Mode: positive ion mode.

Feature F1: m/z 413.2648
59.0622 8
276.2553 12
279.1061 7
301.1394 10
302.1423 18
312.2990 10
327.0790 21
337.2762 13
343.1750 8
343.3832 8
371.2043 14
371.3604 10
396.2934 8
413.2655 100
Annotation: No formula scored well. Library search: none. RT 3.0 min.

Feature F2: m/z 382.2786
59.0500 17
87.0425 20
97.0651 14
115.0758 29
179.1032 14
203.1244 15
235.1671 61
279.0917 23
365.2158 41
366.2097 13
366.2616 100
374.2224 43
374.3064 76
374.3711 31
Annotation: Fragments with one fitting formula: 115.0758 C6H11O2+, 97.0651 C6H9O+, 59.0500 C3H7O+. No formula scored well. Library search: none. RT 2.4 min.

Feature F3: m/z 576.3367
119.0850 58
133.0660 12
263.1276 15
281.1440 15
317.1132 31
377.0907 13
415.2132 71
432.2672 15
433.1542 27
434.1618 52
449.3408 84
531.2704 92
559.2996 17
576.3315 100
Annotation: Fragments with one fitting formula: 119.0850 C9H11+. No formula scored well. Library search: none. RT 2.9 min.

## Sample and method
Species: Mus musculus
Method: QTOF positive mode
Sex: female
Material: retinal tissue
Genotype: ABCA1/ABCG1 double knockout, macrophage specific (LysM Cre)
Time: 1 year old
Dataset: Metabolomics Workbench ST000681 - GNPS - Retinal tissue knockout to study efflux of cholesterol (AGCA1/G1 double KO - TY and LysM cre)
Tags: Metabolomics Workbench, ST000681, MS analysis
